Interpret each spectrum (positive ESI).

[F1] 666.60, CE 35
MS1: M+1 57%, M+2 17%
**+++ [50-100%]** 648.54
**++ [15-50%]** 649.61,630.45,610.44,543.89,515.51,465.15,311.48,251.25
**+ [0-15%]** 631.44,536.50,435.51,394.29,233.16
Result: Tentative composition C41H80NO5+. The call may need more than this one scan. RT = 97.9 min

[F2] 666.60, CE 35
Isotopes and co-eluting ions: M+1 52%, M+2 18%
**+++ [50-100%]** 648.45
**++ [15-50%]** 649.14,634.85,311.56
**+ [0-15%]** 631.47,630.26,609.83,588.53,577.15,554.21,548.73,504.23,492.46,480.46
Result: Tentative composition C41H80NO5+. The call may need more than this one scan. RT = 97.5 min

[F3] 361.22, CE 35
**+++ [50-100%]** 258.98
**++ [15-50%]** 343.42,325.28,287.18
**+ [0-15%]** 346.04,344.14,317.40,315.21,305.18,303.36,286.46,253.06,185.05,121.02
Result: Tentative composition C18H33O7+. The call may need more than this one scan. RT = 97.6 min

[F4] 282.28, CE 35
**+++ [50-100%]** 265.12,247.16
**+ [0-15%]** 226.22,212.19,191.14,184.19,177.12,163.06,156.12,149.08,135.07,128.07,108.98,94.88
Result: Tentative composition C18H36NO+. The call may need more than this one scan. RT = 98.2 min

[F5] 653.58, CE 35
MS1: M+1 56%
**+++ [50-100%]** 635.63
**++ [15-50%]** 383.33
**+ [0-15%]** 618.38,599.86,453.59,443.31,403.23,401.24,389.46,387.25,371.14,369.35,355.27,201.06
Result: Tentative composition C39H77N2O5+. The call may need more than this one scan. RT = 98.0 min

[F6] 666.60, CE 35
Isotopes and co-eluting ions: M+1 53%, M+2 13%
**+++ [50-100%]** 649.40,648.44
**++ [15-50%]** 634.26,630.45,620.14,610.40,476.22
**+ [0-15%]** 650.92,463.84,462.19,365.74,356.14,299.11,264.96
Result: Tentative composition C41H80NO5+. The call may need more than this one scan. RT = 97.4 min

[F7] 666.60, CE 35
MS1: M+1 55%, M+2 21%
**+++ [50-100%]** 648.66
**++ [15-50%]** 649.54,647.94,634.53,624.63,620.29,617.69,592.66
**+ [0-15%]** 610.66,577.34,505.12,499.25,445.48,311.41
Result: Tentative composition C41H80NO5+. The call may need more than this one scan. RT = 98.3 min

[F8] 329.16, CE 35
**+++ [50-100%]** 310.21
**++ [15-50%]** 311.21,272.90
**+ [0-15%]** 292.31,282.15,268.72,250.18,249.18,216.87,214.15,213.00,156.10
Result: Tentative composition C16H25O7+. The call may need more than this one scan. RT = 97.5 min

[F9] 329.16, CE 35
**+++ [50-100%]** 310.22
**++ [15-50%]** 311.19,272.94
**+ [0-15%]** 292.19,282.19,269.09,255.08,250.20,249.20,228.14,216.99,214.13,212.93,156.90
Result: Tentative composition C16H25O7+. The call may need more than this one scan. RT = 97.4 min

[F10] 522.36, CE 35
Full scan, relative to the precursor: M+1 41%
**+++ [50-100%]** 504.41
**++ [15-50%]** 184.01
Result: Tentative composition C26H53NO7P+. The call may need more than this one scan. RT = 97.6 min

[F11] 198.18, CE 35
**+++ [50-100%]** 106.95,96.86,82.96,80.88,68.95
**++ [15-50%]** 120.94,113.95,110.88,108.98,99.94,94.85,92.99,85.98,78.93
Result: Tentative composition C12H24NO+. The call may need more than this one scan. RT = 97.0 min

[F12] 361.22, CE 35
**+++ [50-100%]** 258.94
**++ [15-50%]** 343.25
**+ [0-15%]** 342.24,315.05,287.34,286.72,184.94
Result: Tentative composition C18H33O7+. The call may need more than this one scan. RT = 97.5 min

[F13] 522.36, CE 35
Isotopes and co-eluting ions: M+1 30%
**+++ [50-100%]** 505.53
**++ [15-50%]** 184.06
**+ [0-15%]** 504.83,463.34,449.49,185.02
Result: Tentative composition C26H53NO7P+. The call may need more than this one scan. RT = 97.0 min

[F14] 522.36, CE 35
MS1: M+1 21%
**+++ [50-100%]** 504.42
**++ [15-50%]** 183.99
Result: Tentative composition C26H53NO7P+. The call may need more than this one scan. RT = 97.3 min

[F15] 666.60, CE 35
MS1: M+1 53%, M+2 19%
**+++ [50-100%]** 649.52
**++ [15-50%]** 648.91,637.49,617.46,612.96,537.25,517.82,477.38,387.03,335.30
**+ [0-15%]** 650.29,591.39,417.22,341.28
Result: Tentative composition C41H80NO5+. The call may need more than this one scan. RT = 98.3 min

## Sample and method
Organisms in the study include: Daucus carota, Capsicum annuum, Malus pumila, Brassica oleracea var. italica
Mass spectrometer: LTQ-FT (Thermo Fisher Scientific)
Run details: isolate: KDRI2022_SE62_KP010; organism: Citrus unshiu; tissue: peeled fruit
Data set: LC-MS analysis of 15 vegetables and fruits
